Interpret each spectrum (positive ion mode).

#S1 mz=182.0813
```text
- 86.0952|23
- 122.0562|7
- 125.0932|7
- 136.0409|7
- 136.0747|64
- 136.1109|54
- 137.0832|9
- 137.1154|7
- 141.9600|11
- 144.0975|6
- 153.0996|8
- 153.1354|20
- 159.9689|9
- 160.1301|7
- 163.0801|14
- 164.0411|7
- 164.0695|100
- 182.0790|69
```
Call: Losses from the precursor: H2O to 164.0695, CH2O2 to 136.0747. No formula scored well. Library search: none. Eluted at 2.6 min.

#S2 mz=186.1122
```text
- 83.0864|4
- 126.0904|69 <C7H12NO+ (loss of C2H4O2)>
- 127.0957|3
- 168.0996|4
- 171.0896|4
- 186.1119|100 <C9H16NO3+ precursor>
```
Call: Ion C9H16NO3+, likely [M+H]+ of C9H15NO3; structure open. A better scan would help confirm this. Estimated probability 0.76. Eluted at 2.9 min.

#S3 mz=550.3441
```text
- 87.0421|7
- 89.0589|20 <C4H9O2+>
- 133.0838|40
- 134.0878|8
- 145.0831|14
- 177.1120|23 <C8H17O4+>
- 181.0963|24
- 189.1139|9
- 232.1064|7
- 261.1656|7
- 277.1199|10 <C19H17O2+>
- 283.1772|9
- 324.1935|7
- 360.1622|7
- 481.2627|21
- 533.3155|100 <C23H49O13+ (loss of NH3)>
- 534.3234|30
- 550.3448|63 <C23H52NO13+ precursor>
```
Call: Ion formula C23H52NO13+; adduct and structure open. A better scan would help confirm this. Estimated probability 0.91. Eluted at 2.9 min.

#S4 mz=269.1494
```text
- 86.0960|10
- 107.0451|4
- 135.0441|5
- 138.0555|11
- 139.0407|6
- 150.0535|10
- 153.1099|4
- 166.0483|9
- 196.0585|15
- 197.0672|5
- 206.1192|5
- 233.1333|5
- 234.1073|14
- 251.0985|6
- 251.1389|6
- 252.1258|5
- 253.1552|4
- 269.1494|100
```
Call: Tentative composition C13H21N2O4+. Eluted at 2.7 min.

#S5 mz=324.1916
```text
- 135.0902|4
- 163.0859|25 <C9H11N2O+>
- 181.0967|100 <C9H13N2O2+>
- 182.1005|7
- 324.1916|23 <C16H26N3O4+ precursor>
```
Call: Tentative composition C16H26N3O4+. Another ion of the same compound would help confirm this. Estimated probability 0.68. Eluted at 2.9 min.

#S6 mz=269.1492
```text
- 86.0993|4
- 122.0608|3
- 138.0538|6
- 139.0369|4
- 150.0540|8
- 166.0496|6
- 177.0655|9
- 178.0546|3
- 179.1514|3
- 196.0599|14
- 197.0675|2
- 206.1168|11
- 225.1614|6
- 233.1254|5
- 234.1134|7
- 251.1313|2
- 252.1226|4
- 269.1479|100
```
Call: Tentative composition C13H21N2O4+. Eluted at 2.7 min.

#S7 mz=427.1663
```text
- 128.1062|54 <C7H14NO+>
- 129.1095|5
- 133.0848|3 <C6H13O3+>
- 224.0681|4 <C8H15ClNO4+>
- 272.0718|4 <C9H19ClNO4S+>
- 379.1629|13 <C16H28ClN2O6+ (loss of CH4S)>
- 380.1630|2
- 381.1594|4 <C16H30ClN2O4S+ (loss of CH2O2)>
- 415.2535|2
- 427.1658|100 <C17H32ClN2O6S+ precursor>
```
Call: Ion C17H32ClN2O6S+, likely [M+H]+ of C17H31ClN2O6S; structure open. Estimated probability 0.75. Eluted at 2.8 min.
Ranked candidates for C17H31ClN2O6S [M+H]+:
  CSC1OC(C(NC(=O)C2CCC(CO)CCN2)C(C)Cl)C(O)C(O)C1O: 0.14
  CSC1OC(C(NC(=O)C2CC(CCO)CCN2)C(C)Cl)C(O)C(O)C1O (in silico): 0.04
  CSC1OC(C(NC(=O)C2CC(CCCO)CN2)C(C)Cl)C(O)C(O)C1O (in silico): 0.04
  not listed: 0.78

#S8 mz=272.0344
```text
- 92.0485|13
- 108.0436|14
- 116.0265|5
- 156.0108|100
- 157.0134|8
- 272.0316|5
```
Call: Ranked ion formulas (unconfirmed): C7H15NO6PS+, score 0.62. If right, neutral C7H14NO6PS, [M+H]+. Under C7H15NO6PS+: fragments: 156.0108 C6H6NO2S+, 108.0436 C6H6NO+, 92.0485 C6H6N+. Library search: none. Eluted at 2.8 min.

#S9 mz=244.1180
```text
- 86.0955|100 <C5H12N+>
- 87.1006|4
- 129.0552|4
- 132.1025|7
- 138.0910|7 <C8H12NO+>
- 180.1005|19 <C10H14NO2+ (loss of CH2O2 + H2O)>
- 197.1275|16
- 198.1103|18
- 199.1795|9
- 225.1025|15
- 226.1082|5
- 227.0823|6
- 228.1157|5
- 244.1162|23 <C11H18NO5+ precursor>
```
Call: Tentative composition C11H18NO5+. Estimated probability 0.59. Eluted at 2.7 min.

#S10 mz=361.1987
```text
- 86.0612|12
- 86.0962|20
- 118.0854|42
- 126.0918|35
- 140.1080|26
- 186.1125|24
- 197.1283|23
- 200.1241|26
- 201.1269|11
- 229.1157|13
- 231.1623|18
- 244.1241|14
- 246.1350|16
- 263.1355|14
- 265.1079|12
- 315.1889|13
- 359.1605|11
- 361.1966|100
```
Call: Fragments with one fitting formula: 126.0918 C7H12NO+, 118.0854 C5H12NO2+, 86.0962 C5H12N+. Possible markers: 86.0962 (leucine or isoleucine immonium). No formula scored well. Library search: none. Eluted at 2.7 min.

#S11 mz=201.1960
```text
- 86.0954|32 <C5H12N+>
- 87.0978|3
- 95.0140|2
- 99.0766|8
- 103.1229|2 <C5H15N2+ (loss of C6H10O)>
- 117.0500|3
- 122.0527|2
- 124.0460|3
- 128.1073|3 <C7H14NO+ (loss of C4H11N)>
- 134.0550|2
- 146.9590|7
- 153.9571|2
- 159.0296|3
- 159.9649|2
- 182.0984|3
- 184.1689|20 <C11H22NO+ (loss of NH3)>
- 184.2318|4
- 201.1949|100 <C11H25N2O+ precursor>
```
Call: Ion C11H25N2O+, likely [M+H]+ of C11H24N2O; structure open. A better scan would help confirm this. Estimated probability 0.88. Eluted at 2.8 min.

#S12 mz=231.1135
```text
- 86.0956|15
- 118.0815|5
- 130.0628|13
- 143.0723|14 <C10H9N+•>
- 144.0778|11
- 154.0622|6
- 156.0788|5
- 157.0855|5
- 158.0951|83 <C11H12N+ (loss of C2H3NO2)>
- 168.0787|14
- 169.0849|6
- 184.1012|5
- 185.1088|7
- 188.0698|8 <C11H10NO2+ (loss of C2H5N)>
- 212.0958|6
- 213.1017|20 <C13H13N2O+ (loss of H2O)>
- 214.0867|15 <C13H12NO2+ (loss of NH3)>
- 231.1119|100 <C13H15N2O2+ precursor>
```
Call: [M+H]+ of C13H14N2O2, probably Tetrahydroharman-3-carboxylic acid, CC1NC(C(=O)O)Cc2c1[nH]c1ccccc21. Class: Harmala alkaloids. A better scan would help confirm this. Estimated probability 0.80. Eluted at 2.6 min.
Ranked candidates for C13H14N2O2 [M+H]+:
  Tetrahydroharman-3-carboxylic acid, CC1NC(C(=O)O)Cc2c1[nH]c1ccccc21: 0.80
  not listed: 0.20

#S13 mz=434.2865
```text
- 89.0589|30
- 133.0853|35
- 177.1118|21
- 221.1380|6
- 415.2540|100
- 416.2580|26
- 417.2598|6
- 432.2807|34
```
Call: Tentatively Nonaethylene glycol, OCCOCCOCCOCCOCCOCCOCCOCCOCCO (C18H38O10, [M+NH4]+). The selected precursor is its M+2 isotope peak. Estimated probability 0.68. Eluted at 2.8 min.

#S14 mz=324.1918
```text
- 126.0904|10 <C7H12NO+>
- 135.0929|6
- 163.0865|32 <C9H11N2O+>
- 164.0739|4
- 181.0963|100 <C9H13N2O2+>
- 182.1007|11
- 324.1896|39 <C16H26N3O4+ precursor>
```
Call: Ion formula C16H26N3O4+; adduct and structure open. A better scan would help confirm this. Estimated probability 0.93. Eluted at 2.8 min.

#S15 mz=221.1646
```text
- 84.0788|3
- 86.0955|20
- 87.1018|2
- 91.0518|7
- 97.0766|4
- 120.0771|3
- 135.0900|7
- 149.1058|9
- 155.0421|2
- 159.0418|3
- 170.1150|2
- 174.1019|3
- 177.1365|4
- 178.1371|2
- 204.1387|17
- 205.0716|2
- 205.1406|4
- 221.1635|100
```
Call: Ion C13H21N2O+, likely [M+H]+ of C13H20N2O; structure open. Eluted at 2.6 min.

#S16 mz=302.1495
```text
- 114.0530|10
- 116.0692|15 <C5H10NO2+>
- 117.0573|5
- 125.0692|6
- 130.0646|17 <C9H8N+>
- 132.0810|27 <C9H10N+>
- 142.0655|7 <C10H8N+>
- 144.0796|19 <C10H10N+>
- 159.0915|100 <C10H11N2+>
- 160.0932|10
- 170.0600|9 <C11H8NO+>
- 171.0760|7 <C7H11N2O3+>
- 171.1086|4
- 258.1293|4
- 285.1223|61 <C16H17N2O3+ (loss of NH3)>
- 286.1252|16
- 302.1505|41 <C16H20N3O3+ precursor>
```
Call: [M+H]+ of C16H19N3O3; probably trp-pro, NC(Cc1c[nH]c2ccccc12)C(=O)N1CCCC1C(=O)O or a near isomer. Class: Carboxylic acids and derivatives. Estimated probability 0.89. Eluted at 2.9 min.
Ranked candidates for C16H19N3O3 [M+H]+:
  trp-pro, NC(Cc1c[nH]c2ccccc12)C(=O)N1CCCC1C(=O)O: 0.89
  not listed: 0.11

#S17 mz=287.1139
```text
- 86.0954|3
- 103.1226|1
- 170.0684|2 <C7H10N2O3+•>
- 170.1172|2
- 172.0883|13 <C12H12O+•>
- 173.1070|5 <C11H13N2+>
- 174.1088|3
- 189.0990|1
- 198.0674|7
- 198.1035|3
- 200.0779|4
- 216.0777|4
- 216.1116|2 <C12H14N3O+ (loss of C2HNO2)>
- 243.0871|15 <C12H11N4O2+ (loss of C2H4O)>
- 244.0928|5
- 269.1078|3
- 271.1684|1
- 287.1140|100 <C14H15N4O3+ precursor>
```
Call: [M+H]+ of C14H14N4O3, probably 10-(2-hydroxyethyl)-7,8-dimethylbenzo[g]pteridine-2,4-dione, Cc1cc2nc3c(=O)[nH]c(=O)nc-3n(CCO)c2cc1C. Class: Pteridines and derivatives. Estimated probability 0.74. Eluted at 2.9 min.
Ranked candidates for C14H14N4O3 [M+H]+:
  10-(2-hydroxyethyl)-7,8-dimethylbenzo[g]pteridine-2,4-dione, Cc1cc2nc3c(=O)[nH]c(=O)nc-3n(CCO)c2cc1C: 0.74
  not listed: 0.26

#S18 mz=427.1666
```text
- 111.0789|3
- 128.1064|69 <C7H14NO+>
- 224.0702|7
- 254.0563|3
- 261.1608|5
- 272.0737|4
- 379.1628|16 <C16H28ClN2O6+ (loss of CH4S)>
- 381.1616|6 <C16H30ClN2O4S+ (loss of CH2O2)>
- 425.1917|3
- 427.1655|100 <C17H32ClN2O6S+ precursor>
```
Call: Ion C17H32ClN2O6S+, likely [M+H]+ of C17H31ClN2O6S; structure open. Estimated probability 0.73. Eluted at 2.8 min.
Ranked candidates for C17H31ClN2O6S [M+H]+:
  CSC1OC(C(NC(=O)C2CCC(CO)CCN2)C(C)Cl)C(O)C(O)C1O: 0.14
  CSC1OC(C(NC(=O)C2CC(CCO)CCN2)C(C)Cl)C(O)C(O)C1O (in silico): 0.04
  CSC1OC(C(NC(=O)C2CC(CCCO)CN2)C(C)Cl)C(O)C(O)C1O (in silico): 0.04
  not listed: 0.78

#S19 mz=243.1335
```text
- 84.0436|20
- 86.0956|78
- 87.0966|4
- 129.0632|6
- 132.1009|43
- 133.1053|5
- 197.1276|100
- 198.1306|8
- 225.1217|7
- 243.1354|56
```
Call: Losses from the precursor: CH2O2 to 197.1276. Ranked ion formulas (unconfirmed): C11H19N2O4+, score 0.95. If right, neutral C11H18N2O4, [M+H]+. Under C11H19N2O4+: peaks explained: 225.1217 C11H17N2O3+, 197.1276 C10H17N2O2+, 132.1009 C6H14NO2+, 86.0956 C5H12N+, 84.0436 C4H6NO+. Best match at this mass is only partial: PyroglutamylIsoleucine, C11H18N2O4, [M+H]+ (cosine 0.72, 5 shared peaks). Eluted at 2.7 min.

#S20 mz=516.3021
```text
- 87.0415|4
- 89.0586|8 <C4H9O2+>
- 133.0863|12 <C6H13O3+>
- 155.0697|5 <C8H11O3+>
- 411.2220|4 <C18H35O10+>
- 499.2754|100 <C22H43O12+ (loss of NH3)>
- 500.2763|19
- 516.3033|30 <C22H46NO12+ precursor>
```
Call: Ion C22H46NO12+, likely [M+NH4]+ of C22H42O12; structure open. Estimated probability 0.80. Eluted at 2.9 min.
Ranked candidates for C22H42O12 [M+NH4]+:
  OCCOCCOCCOCCOC1COC2C(OCCOCCOCCOCCO)COC12: 0.46
  O=C(CCCCC(=O)OCCOCCOCCOCCO)OCCOCCOCCOCCO: 0.07
  not listed: 0.47

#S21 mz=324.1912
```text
- 135.0924|4
- 138.0894|5
- 163.0868|27 <C9H11N2O+>
- 181.0968|100 <C9H13N2O2+>
- 182.1012|6
- 324.1921|23 <C16H26N3O4+ precursor>
```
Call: Ion formula C16H26N3O4+; adduct and structure open. A better scan would help confirm this. Estimated probability 0.92. Eluted at 2.8 min.

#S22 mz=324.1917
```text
- 126.0890|8
- 138.0910|5 <C8H12NO+>
- 163.0870|23 <C9H11N2O+>
- 181.0967|100 <C9H13N2O2+>
- 182.0997|11
- 225.0834|5
- 324.1917|28 <C16H26N3O4+ precursor>
```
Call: Ion formula C16H26N3O4+; adduct and structure open. A better scan would help confirm this. Estimated probability 0.94. Eluted at 2.8 min.

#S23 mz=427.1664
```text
- 128.1068|56 <C7H14NO+>
- 129.1099|6
- 224.0726|3 <C11H14NO2S+>
- 261.1597|4
- 272.0732|3
- 379.1637|14 <C16H28ClN2O6+ (loss of CH4S)>
- 380.1749|2
- 381.1602|3 <C16H30ClN2O4S+ (loss of CH2O2)>
- 427.1662|100 <C17H32ClN2O6S+ precursor>
```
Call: Ion C17H32ClN2O6S+, likely [M+H]+ of C17H31ClN2O6S; structure open. Estimated probability 0.74. Eluted at 2.8 min.
Ranked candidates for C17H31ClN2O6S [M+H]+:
  CSC1OC(C(NC(=O)C2CCC(CO)CCN2)C(C)Cl)C(O)C(O)C1O: 0.14
  CSC1OC(C(NC(=O)C2CC(CCO)CCN2)C(C)Cl)C(O)C(O)C1O (in silico): 0.04
  CSC1OC(C(NC(=O)C2CC(CCCO)CN2)C(C)Cl)C(O)C(O)C1O (in silico): 0.04
  not listed: 0.78

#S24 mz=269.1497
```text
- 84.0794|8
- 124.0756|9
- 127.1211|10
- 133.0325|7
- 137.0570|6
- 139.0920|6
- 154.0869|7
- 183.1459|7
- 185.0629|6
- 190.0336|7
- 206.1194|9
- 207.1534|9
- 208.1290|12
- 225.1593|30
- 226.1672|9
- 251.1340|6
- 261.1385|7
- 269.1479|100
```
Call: Tentative composition C13H21N2O4+. A better scan would help confirm this. Eluted at 2.6 min.

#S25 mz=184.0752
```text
- 86.0976|1
- 102.0603|1
- 107.0469|1
- 115.9760|1
- 116.0699|1
- 124.0737|4
- 131.9749|1
- 138.0919|2
- 138.1181|1
- 140.1012|1
- 144.0446|1 <C9H6NO+ (loss of C3H4)>
- 154.0679|2
- 165.1237|1
- 166.0561|1
- 166.0845|3
- 167.0720|12 <C12H9N+•>
- 178.0386|1
- 184.0750|100 <C12H10NO+ precursor>
```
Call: Ion C12H10NO+, likely [M+H]+ of C12H9NO; structure open. Estimated probability 0.76. Eluted at 2.8 min.
Ranked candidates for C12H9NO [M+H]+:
  Phenoxazine, c1ccc2c(c1)Nc1ccccc1O2: 0.36
  OC1C=Cc2cccc3cncc1c23 (in silico): 0.03
  not listed: 0.61

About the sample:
Species: Homo sapiens
Mass spectrometer: maXis
Study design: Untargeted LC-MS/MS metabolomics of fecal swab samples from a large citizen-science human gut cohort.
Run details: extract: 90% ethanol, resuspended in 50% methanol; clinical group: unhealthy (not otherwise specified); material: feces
Dataset: AmericanGut3K dataset
